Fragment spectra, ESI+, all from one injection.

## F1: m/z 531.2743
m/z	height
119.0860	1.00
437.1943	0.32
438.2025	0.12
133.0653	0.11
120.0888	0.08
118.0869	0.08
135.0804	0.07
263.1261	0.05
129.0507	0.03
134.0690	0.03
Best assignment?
By mass alone: 119.0860 C9H11+, 118.0869 C5H12NO2+. No formula scored well. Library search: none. Observed at 6.3 min.

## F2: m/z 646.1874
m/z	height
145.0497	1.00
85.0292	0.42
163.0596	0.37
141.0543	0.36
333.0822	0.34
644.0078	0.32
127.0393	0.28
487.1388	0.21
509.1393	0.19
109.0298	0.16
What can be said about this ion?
By mass alone: 127.0393 C6H7O3+, 85.0292 C4H5O2+. No formula scored well. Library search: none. Observed at 0.5 min.

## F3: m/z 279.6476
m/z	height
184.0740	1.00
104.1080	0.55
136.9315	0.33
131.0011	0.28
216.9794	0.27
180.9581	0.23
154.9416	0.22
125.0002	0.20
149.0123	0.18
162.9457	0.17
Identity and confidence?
No formula scored well. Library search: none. Observed at 6.8 min.

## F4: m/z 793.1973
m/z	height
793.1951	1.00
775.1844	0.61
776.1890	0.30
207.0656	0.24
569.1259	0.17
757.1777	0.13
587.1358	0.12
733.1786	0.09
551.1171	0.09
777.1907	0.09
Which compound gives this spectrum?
Mass differences fit 2 H2O to 757.1777, C2H4O2 to 733.1786. Peaks explained: 775.1844 C37H36NaO17+, 587.1358 C35H23O9+, 551.1171 C26H24NaO12+, 207.0656 C11H11O4+. [M+Na]+ of C37H38O18; a weak lead is COc1cc(C=CC(=O)OC2C(c3c(O)c(C4OC(CO)C(O)C(O)C4O)c4oc(-c5ccc(O)cc5)cc(=O)c4c3O)OCC(O)C2O)cc(OC)c1O or something close to it. Class: Flavonoids. (p = 0.52). Observed at 3.9 min.

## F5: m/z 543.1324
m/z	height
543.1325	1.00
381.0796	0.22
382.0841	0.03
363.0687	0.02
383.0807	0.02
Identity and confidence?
Mass differences fit C6H10O5 to 381.0796. Main product ions: 383.0807 C11H20NaO13+, 381.0796 C15H18NaO10+, 363.0687 C15H16NaO9+. Best ion formula, uncertain: C21H28NaO15+. (p = 0.66). Observed at 0.2 min.

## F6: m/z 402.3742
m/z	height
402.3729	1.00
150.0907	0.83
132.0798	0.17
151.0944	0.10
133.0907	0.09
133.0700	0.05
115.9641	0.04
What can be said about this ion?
Best ion formula, uncertain: C27H48NO+. This scan alone may not settle the call. Observed at 10.5 min.

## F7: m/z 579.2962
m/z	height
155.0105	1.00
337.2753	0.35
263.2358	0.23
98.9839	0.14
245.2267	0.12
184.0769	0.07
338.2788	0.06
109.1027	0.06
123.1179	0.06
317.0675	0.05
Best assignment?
Fragments: 337.2753 C21H37O3+, 155.0105 C3H8O5P+, 98.9839 H4O4P+. Tentatively the lipid LPI 18:2 (C27H49O12P, [M+H-H2O]+). (p = 0.66). Observed at 6.6 min.

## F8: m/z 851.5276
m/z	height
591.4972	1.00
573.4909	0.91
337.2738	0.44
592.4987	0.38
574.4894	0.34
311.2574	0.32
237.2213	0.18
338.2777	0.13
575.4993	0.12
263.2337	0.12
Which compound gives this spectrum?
Fragment formulas: 573.4909 C37H65O4+, 337.2738 C21H37O3+, 237.2213 C16H29O+. Best ion formula, uncertain: C43H80O14P+. Class: Glycerophospholipids. (p = 0.73). Observed at 9.4 min.

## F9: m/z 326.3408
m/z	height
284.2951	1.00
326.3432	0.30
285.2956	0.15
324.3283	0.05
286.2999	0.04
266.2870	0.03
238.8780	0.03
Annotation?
Mass differences fit C3H6 to 284.2951. Likely formula C21H43NO ([M+H]+, ion C21H44NO+). (p = 0.88). Observed at 9.8 min.
Possible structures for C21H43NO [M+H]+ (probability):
  N-propan-2-yloctadecanamide, CCCCCCCCCCCCCCCCCC(=O)NC(C)C (0.22)
  other (0.78)

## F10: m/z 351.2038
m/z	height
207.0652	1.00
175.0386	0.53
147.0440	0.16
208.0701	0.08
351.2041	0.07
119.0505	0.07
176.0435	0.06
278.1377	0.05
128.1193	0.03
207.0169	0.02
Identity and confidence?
Fragments: 207.0652 C11H11O4+, 147.0440 C9H7O2+. Likely formula C17H26N4O4 ([M+H]+, ion C17H27N4O4+). Class: Cinnamic acids and derivatives. (p = 0.84). Observed at 3.5 min.
Possible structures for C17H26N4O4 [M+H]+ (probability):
  CNC(=N)NCCCCNC(=O)C=Cc1cc(OC)c(O)c(OC)c1 (in silico) (0.11)
  other (0.89)

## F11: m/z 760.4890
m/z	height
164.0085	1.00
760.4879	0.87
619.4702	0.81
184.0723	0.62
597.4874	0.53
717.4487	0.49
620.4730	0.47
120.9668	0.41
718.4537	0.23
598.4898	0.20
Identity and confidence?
Mass differences fit C2H8NO4P to 619.4702. Fragment formulas: 717.4487 C39H67NaO8P+, 164.0085 C2H8NNaO4P+. Composition C41H72NNaO8P+; not identified further. Observed at 10.2 min.

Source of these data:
Source given for the study: food metagenome
Mass spectrometer: maXis
Preparation in this study: Ethanol extraction of food samples; C18 reversed-phase UHPLC, Bruker maXis Impact QTOF, positive-mode data-dependent LC-MS/MS.
Sample: material: Flavored_pasta; extract: ethanol; food description: farro uncooked; method: C18 RP-UHPLC, positive mode LC-MS/MS, Bruker maXis Impact
Title: GFOP - Food - Plate22 grain complex
Keywords: Global FoodOmics, GFOP, grain, complex, metabolome, microbiome
MassIVE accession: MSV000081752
